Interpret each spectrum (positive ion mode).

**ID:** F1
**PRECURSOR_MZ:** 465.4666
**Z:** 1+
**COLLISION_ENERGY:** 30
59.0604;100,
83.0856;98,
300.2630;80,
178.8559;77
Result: Best ion formula, uncertain: C31H61O2+. A better scan would help confirm this. Some main peaks are unassigned, so the spectrum may be mixed. Retention 899 s.

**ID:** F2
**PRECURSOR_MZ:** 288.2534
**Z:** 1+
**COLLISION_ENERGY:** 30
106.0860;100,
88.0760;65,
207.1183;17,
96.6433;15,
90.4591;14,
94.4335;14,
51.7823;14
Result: [M+H]+ of C16H33NO3; a weak lead is Lauryl diethanolamide, CCCCCCCCCCCC(=O)N(CCO)CCO or something close to it. Likely class: Fatty Acyls. Estimated probability 0.64. Retention 899 s.
Assigned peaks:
  m/z 88.0760 C4H10NO+
  m/z 106.0860 C4H12NO2+
Chance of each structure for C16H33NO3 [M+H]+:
  Lauryl diethanolamide, CCCCCCCCCCCC(=O)N(CCO)CCO 32%
  something else 68%

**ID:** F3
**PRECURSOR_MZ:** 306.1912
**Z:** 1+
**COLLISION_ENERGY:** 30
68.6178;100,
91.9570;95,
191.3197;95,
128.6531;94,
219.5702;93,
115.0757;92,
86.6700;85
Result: Best ion formula, uncertain: C14H28NO6+. A better scan would help confirm this. Some main peaks are unassigned, so the spectrum may be mixed. Retention 899 s.

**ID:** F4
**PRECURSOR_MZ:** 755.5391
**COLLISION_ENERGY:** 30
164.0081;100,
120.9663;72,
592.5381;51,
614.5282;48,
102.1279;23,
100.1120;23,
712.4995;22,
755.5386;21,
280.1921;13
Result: Lipid PE 35:1 (C40H78NO8P, [M+Na]+); chains and positions are not fixed. What was isolated is the M+1 isotope of that ion. Estimated probability 0.90. Retention 899 s.

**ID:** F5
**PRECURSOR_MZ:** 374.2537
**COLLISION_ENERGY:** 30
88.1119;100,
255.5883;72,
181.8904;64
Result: Best ion formula, uncertain: C19H36NO6+. A better scan would help confirm this. Some main peaks are unassigned, so the spectrum may be mixed. The spectrum may be mixed. Retention 899 s.

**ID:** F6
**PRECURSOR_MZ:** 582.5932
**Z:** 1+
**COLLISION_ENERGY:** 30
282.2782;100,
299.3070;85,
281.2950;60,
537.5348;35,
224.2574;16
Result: [M+NH4]+ of C36H72N2O2; a weak lead is N-[2-(hexadecanoylamino)ethyl]octadecanamide, CCCCCCCCCCCCCCCCCC(=O)NCCNC(=O)CCCCCCCCCCCCCCC or something close to it. Estimated probability 0.65. Retention 899 s.
Assigned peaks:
  m/z 281.2950 C18H37N2+
  m/z 282.2782 C18H36NO+
  m/z 537.5348 C34H69N2O2+ loss of C2H7N
Chance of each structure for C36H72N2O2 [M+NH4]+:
  N-[2-(hexadecanoylamino)ethyl]octadecanamide, CCCCCCCCCCCCCCCCCC(=O)NCCNC(=O)CCCCCCCCCCCCCCC 65%
  something else 35%

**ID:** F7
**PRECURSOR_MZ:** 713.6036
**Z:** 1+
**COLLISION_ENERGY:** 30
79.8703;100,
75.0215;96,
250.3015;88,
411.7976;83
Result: Best ion formula, uncertain: C41H81N2O7+. This ion alone may not settle the call. Some main peaks are unassigned, so the spectrum may be mixed. Retention 900 s.

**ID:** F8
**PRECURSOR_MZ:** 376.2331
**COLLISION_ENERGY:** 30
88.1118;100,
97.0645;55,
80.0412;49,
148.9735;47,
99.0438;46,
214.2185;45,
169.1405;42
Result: Best ion formula, uncertain: C18H34NO7+. This ion alone may not settle the call. Estimated probability 0.77. Retention 900 s.
Assigned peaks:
  m/z 88.1118 C5H14N+
  m/z 97.0645 C6H9O+
  m/z 99.0438 C5H7O2+

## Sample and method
Acquired on: Thermo Orbitrap ID-X Tribrid
Study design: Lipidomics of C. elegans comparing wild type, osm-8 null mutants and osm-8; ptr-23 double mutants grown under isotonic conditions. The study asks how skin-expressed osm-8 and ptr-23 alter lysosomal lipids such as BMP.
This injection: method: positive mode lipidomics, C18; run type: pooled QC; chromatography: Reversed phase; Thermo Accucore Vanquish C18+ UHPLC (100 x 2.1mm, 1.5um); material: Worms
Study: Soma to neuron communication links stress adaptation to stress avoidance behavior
